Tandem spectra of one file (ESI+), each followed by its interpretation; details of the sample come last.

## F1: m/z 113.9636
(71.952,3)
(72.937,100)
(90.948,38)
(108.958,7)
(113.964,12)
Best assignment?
Likely iron adduct ion: FeC2H4NO+. Elutes at 4.7 min.

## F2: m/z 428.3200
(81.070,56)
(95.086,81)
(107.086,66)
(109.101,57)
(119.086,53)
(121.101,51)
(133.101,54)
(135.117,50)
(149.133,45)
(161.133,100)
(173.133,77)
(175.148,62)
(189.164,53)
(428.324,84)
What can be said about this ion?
Candidate ion formulas, none certain: C24H46NO3S+ (score 0.59, explains 96%). The first would be C24H45NO3S as [M+H]+. If C24H46NO3S+: main product ions: 189.164 C14H21+, 175.148 C13H19+, 173.133 C13H17+, 161.133 C12H17+, 149.133 C11H17+, 135.117 C10H15+, 133.101 C10H13+, 121.101 C9H13+, 119.086 C9H11+, 109.101 C8H13+, 107.086 C8H11+, 95.086 C7H11+, 81.070 C6H9+. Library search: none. Elutes at 5.0 min.

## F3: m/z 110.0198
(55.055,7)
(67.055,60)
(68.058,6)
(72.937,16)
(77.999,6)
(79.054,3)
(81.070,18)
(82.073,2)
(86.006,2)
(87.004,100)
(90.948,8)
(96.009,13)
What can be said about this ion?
Formula: undetermined. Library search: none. Elutes at 5.2 min.

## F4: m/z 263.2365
(67.055,31) (C5H7+)
(81.070,56) (C6H9+)
(93.070,16) (C7H9+)
(95.085,59) (C7H11+)
(109.101,42) (C8H13+)
(119.086,16) (C9H11+)
(121.101,31) (C9H13+)
(123.117,17) (C9H15+)
(133.101,21) (C10H13+)
(135.117,22) (C10H15+)
(147.117,17) (C11H15+)
(149.133,20) (C11H17+)
(245.226,38) (C18H29+)
(263.237,100) (precursor)
Which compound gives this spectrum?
The ion is C18H31O+. Elutes at 5.2 min.

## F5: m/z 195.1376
(58.066,24)
(67.055,14) (C5H7+)
(72.937,24)
(81.070,50) (C6H9+)
(93.070,48) (C7H9+)
(95.086,41) (C7H11+)
(107.085,37) (C8H11+)
(113.964,100)
(131.974,66)
(133.101,27) (C10H13+)
(135.044,66)
(135.117,48) (C10H15+)
(159.117,26) (C12H15+)
(195.138,45) (precursor)
Identity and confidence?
The ion is C12H19O2+. Elutes at 5.1 min.

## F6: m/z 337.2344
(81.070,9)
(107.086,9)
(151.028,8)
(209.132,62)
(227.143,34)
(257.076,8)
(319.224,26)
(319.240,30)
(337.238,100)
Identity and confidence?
Losses from the precursor: H2O to 319.224. Fragments with one fitting formula: 107.086 C8H11+, 81.070 C6H9+. Formula: undetermined. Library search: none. Elutes at 4.9 min.

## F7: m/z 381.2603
(67.055,7) (C5H7+)
(72.081,32)
(81.070,9) (C6H9+)
(91.912,6)
(93.070,5) (C7H9+)
(95.085,18) (C7H11+)
(107.086,8) (C8H11+)
(109.101,7) (C8H13+)
(119.085,7) (C9H11+)
(131.086,5) (C10H11+)
(145.101,8) (C11H13+)
(149.133,5) (C11H17+)
(161.132,7) (C12H17+)
(381.262,100) (precursor)
Best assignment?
Tentative composition C20H38NaO5+. A better scan would help confirm this. Elutes at 4.5 min.

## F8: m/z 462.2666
(105.070,12) (C8H9+)
(126.022,100) (C2H8NO3S+)
(136.062,15)
(159.117,21) (C12H15+)
(185.133,13) (C14H17+)
(199.148,22) (C15H19+)
(208.064,22) (C7H14NO4S+)
(209.133,40) (C16H17+)
(213.164,16) (C16H21+)
(227.144,29) (C16H19O+)
(227.179,18) (C17H23+)
(319.242,52) (C24H31+)
(337.252,76) (C24H33O+)
(462.267,58) (precursor)
Identity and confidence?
Tentative composition C26H40NO4S+. Elutes at 4.6 min.

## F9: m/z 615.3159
(146.057,13) (C7H9NNaO+)
(188.068,3)
(190.084,3)
(202.084,81) (C10H13NNaO2+)
(313.152,100)
(314.154,3)
(325.151,28)
(326.156,2)
(615.314,3) (precursor)
Annotation?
[M+Na]+ of C33H44N4O6, probably Urobilinogen, CCC1=C(C)C(Cc2[nH]c(Cc3[nH]c(CC4NC(=O)C(C)=C4CC)c(C)c3CCC(=O)O)c(CCC(=O)O)c2C)NC1=O. Elutes at 5.1 min.
Structure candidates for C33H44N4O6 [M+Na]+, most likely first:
  Urobilinogen, CCC1=C(C)C(Cc2[nH]c(Cc3[nH]c(CC4NC(=O)C(C)=C4CC)c(C)c3CCC(=O)O)c(CCC(=O)O)c2C)NC1=O: 0.74
  CCC1=C(C)C(Cc2[nH]c(Cc3[nH]c(CC4NC(=O)C(CC)=C4C)c(C)c3CCC(=O)O)c(CCC(=O)O)c2C)NC1=O: 0.08
  none of these: 0.18

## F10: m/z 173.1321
(55.055,4) (C4H7+)
(59.050,7)
(67.055,85) (C5H7+)
(81.070,8) (C6H9+)
(83.086,4) (C6H11+)
(91.054,9) (C7H7+)
(95.085,4)
(109.101,100) (C8H13+)
(117.070,10) (C9H9+)
(119.085,10) (C9H11+)
(131.085,49) (C10H11+)
(145.101,22) (C11H13+)
(158.109,4)
(173.132,99) (precursor)
What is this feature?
The ion is C13H17+. A better scan would help confirm this. Elutes at 4.4 min.

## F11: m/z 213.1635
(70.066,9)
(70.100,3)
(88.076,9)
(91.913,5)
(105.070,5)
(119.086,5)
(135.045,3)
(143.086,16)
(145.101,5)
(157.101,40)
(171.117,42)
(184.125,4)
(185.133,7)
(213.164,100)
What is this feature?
Losses from the precursor: C2H4 to 185.133, C3H6 to 171.117, C4H8 to 157.101, C5H8 to 145.101. Fragments with one fitting formula: 171.117 C13H15+, 157.101 C12H13+, 145.101 C11H13+, 143.086 C11H11+, 119.086 C9H11+, 105.070 C8H9+. Formula: undetermined. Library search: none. Elutes at 4.8 min.

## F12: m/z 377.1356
(78.958,7)
(117.070,7) (C9H9+)
(134.012,7)
(145.101,9) (C11H13+)
(159.117,9) (C12H15+)
(161.133,8) (C12H17+)
(185.132,8) (C14H17+)
(187.149,11) (C14H19+)
(216.080,7)
(257.078,9) (C13H14NaO4+)
(377.135,100) (precursor)
What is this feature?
Tentative composition C21H22NaO5+. Elutes at 4.7 min.
Structure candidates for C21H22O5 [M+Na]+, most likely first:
  isoxanthohumol, COc1cc(O)c(CC=C(C)C)c2c1C(=O)CC(c1ccc(O)cc1)O2: 0.31
  none of these: 0.69

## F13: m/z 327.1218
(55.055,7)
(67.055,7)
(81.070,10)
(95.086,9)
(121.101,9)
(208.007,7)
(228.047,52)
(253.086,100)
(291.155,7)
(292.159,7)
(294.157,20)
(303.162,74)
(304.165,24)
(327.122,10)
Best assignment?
The ion is C19H19O5+. A better scan would help confirm this. Some main peaks are unassigned, so the spectrum may be mixed. Elutes at 4.6 min.

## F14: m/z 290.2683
(56.050,3) (C3H6N+)
(58.066,4) (C3H8N+)
(74.060,4) (C3H8NO+)
(81.070,3) (C6H9+)
(88.076,11) (C4H10NO+)
(95.085,5) (C7H11+)
(107.085,4) (C8H11+)
(122.082,4) (C4H12NO3+)
(135.117,4) (C10H15+)
(166.087,11)
(227.178,5)
(242.248,43) (C15H32NO+)
(273.186,5)
(290.269,100) (precursor)
What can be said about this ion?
Tentative composition C16H36NO3+. Elutes at 5.1 min.
Structure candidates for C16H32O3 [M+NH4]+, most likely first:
  16-hydroxypalmitic acid, O=C(O)CCCCCCCCCCCCCCCO: 0.26
  none of these: 0.74

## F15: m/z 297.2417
(67.055,47) (C5H7+)
(69.070,26) (C5H9+)
(81.070,86) (C6H9+)
(93.070,36) (C7H9+)
(95.086,94) (C7H11+)
(107.085,28) (C8H11+)
(109.101,57) (C8H13+)
(121.101,30) (C9H13+)
(123.117,29) (C9H15+)
(135.117,29) (C10H15+)
(145.101,27) (C11H13+)
(147.117,19) (C11H15+)
(261.221,31) (C18H29O+)
(279.232,100) (C18H31O2+)
Best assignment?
Tentatively the lipid FA 18:1;O2 (C18H34O4, [M+H-H2O]+). Elutes at 4.4 min.

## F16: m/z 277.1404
(67.055,14) (C5H7+)
(79.054,7) (C6H7+)
(81.070,17) (C6H9+)
(83.086,5) (C6H11+)
(93.070,24) (C7H9+)
(95.086,14) (C7H11+)
(107.086,25) (C8H11+)
(109.101,12) (C8H13+)
(119.085,13) (C9H11+)
(121.101,27) (C9H13+)
(133.101,7) (C10H13+)
(135.117,17) (C10H15+)
(149.133,8) (C11H17+)
(277.141,100) (precursor)
Identity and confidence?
Ion C14H22NaO4+, likely [M+Na]+ of C14H22O4; structure open. Elutes at 4.8 min.

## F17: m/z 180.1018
(81.070,6) (C6H9+)
(93.070,4) (C7H9+)
(105.070,4) (C8H9+)
(119.086,9) (C9H11+)
(120.081,12) (C8H10N+)
(121.089,11) (C8H11N+•)
(121.101,31) (C9H13+)
(133.101,3)
(136.112,4) (C9H14N+)
(138.091,16) (C8H12NO+)
(161.132,6)
(162.092,6) (C10H12NO+)
(163.112,7)
(180.102,100) (precursor)
What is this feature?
The ion is C10H14NO2+. A better scan would help confirm this. Elutes at 4.5 min.

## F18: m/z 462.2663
(105.070,14) (C8H9+)
(126.022,100) (C2H8NO3S+)
(145.101,16) (C11H13+)
(159.117,25) (C12H15+)
(185.132,17) (C14H17+)
(199.149,29) (C15H19+)
(208.064,28) (C7H14NO4S+)
(209.133,37) (C16H17+)
(213.164,17) (C16H21+)
(227.143,26) (C16H19O+)
(227.180,15) (C17H23+)
(319.242,44) (C24H31+)
(337.252,73) (C24H33O+)
(462.267,49) (precursor)
Best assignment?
Tentative composition C26H40NO4S+. Elutes at 5.1 min.

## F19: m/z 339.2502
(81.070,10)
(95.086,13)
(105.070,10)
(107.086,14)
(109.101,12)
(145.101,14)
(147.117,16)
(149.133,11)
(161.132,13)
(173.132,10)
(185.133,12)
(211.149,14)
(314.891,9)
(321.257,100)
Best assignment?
Tentative composition C18H36NaO4+. The call may need more than this one scan. Elutes at 5.1 min.

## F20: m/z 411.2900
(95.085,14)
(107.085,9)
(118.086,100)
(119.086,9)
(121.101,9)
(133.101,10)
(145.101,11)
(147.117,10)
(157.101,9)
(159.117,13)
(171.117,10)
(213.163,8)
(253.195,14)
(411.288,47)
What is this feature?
Tentative composition C27H39O3+. Elutes at 4.6 min.

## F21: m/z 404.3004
(86.060,25) (C4H8NO+)
(104.071,100) (C4H10NO2+)
(204.159,8) (C10H22NO3+)
(290.196,4)
(404.301,10) (precursor)
Best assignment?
Tentative composition C21H42NO6+. A better scan would help confirm this. Elutes at 4.4 min.

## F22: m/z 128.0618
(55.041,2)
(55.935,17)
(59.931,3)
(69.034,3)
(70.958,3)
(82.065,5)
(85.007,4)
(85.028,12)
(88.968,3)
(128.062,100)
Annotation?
Reads as inorganic or metal-containing ion. A better scan would help confirm this. Elutes at 5.1 min.

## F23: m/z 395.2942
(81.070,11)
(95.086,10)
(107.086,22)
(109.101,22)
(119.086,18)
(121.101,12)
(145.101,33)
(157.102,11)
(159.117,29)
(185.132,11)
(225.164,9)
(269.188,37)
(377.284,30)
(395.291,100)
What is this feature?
Losses from the precursor: H2O to 377.284. Fragments with one fitting formula: 159.117 C12H15+, 157.102 C12H13+, 145.101 C11H13+, 121.101 C9H13+, 119.086 C9H11+, 109.101 C8H13+, 107.086 C8H11+, 95.086 C7H11+, 81.070 C6H9+. Formula: undetermined. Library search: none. Elutes at 4.8 min.

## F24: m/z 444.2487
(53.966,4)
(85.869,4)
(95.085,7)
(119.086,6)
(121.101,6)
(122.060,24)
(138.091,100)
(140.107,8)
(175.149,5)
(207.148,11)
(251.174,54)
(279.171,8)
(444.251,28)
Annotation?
Fragments with one fitting formula: 140.107 C8H14NO+, 138.091 C8H12NO+, 122.060 C7H8NO+, 121.101 C9H13+, 119.086 C9H11+, 95.085 C7H11+. Formula: undetermined. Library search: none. Elutes at 4.7 min.

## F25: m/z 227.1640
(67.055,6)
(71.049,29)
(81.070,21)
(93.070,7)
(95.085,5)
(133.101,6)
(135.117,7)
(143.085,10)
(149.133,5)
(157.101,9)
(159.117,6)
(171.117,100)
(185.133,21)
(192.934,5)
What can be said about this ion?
The ion is C13H23O3+. Elutes at 5.0 min.

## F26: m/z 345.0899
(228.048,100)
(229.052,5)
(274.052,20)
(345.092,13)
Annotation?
Candidate ion formulas, none certain: C17H17N2O4S+ (score 0.85, explains 93%). The first would be C17H16N2O4S as [M+H]+. If C17H17N2O4S+: fragments: 274.052 C14H12NO3S+, 228.048 C13H10NOS+. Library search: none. Elutes at 4.4 min.

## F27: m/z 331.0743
(82.967,3)
(91.109,3)
(93.070,4)
(96.018,4)
(102.019,4)
(109.101,5)
(121.101,6)
(123.081,4)
(182.060,5) (C12H8NO+)
(228.048,100) (C13H10NOS+)
(251.306,4)
(274.052,16)
(313.182,5)
What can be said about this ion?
Tentative composition C16H15N2O4S+. Elutes at 4.4 min.
Structure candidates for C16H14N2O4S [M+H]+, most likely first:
  CC(C(=O)NCC(=O)O)c1ccc2oc(-c3cccs3)nc2c1 (in silico): 0.12
  none of these: 0.88

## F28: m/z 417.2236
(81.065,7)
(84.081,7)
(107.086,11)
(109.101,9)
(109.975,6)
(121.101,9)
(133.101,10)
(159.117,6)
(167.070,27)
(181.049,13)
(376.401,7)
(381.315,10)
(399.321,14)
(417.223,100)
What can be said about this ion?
Fragments with one fitting formula: 159.117 C12H15+, 133.101 C10H13+, 121.101 C9H13+, 109.101 C8H13+, 107.086 C8H11+, 84.081 C5H10N+. Possible markers: 84.081 (lysine or pipecolate immonium). Formula: undetermined. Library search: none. Elutes at 4.6 min.

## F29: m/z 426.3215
(95.086,14) (C7H11+)
(109.101,10) (C8H13+)
(121.101,10) (C9H13+)
(133.101,12) (C10H13+)
(135.117,10) (C10H15+)
(145.101,13) (C11H13+)
(147.117,13) (C11H15+)
(159.117,26) (C12H15+)
(161.132,13) (C12H17+)
(173.132,11) (C13H17+)
(199.148,10) (C15H19+)
(337.253,31) (C24H33O+)
(355.263,100) (C24H35O2+)
(373.273,31) (C24H37O3+)
What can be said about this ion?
[M+NH4]+ of C24H40O5, probably Muricholic acid, CC(CCC(=O)O)C1CCC2C3C(O)C(O)C4CC(O)CCC4(C)C3CCC12C. Class: Steroids and steroid derivatives. Elutes at 4.5 min.
Structure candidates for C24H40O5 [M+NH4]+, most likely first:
  Muricholic acid, CC(CCC(=O)O)C1CCC2C3C(O)C(O)C4CC(O)CCC4(C)C3CCC12C: 0.73
  CC(CCC(=O)O)C1CCC2C3C(O)CC4CC(O)CCC4(C)C3C(O)CC12C: 0.05
  none of these: 0.22

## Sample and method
Organism: Mus musculus
MS platform: Q Exactive
Study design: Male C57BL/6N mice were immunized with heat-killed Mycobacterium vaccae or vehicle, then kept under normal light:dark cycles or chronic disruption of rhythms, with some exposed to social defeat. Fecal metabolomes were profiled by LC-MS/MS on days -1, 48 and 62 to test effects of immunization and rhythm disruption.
Material: feces
Social defeat: SD
Time: day 48
Latitude and longitude as deposited: 40.10 N, 107.25 W
Strain: C57BL/6N
Treatment: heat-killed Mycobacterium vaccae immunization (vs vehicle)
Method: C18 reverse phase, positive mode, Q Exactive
Setting: chronic disruption of rhythms
Dataset: ONR Primary - Stool
Tags: GNPS, stool, sleep, metabolomics
MassIVE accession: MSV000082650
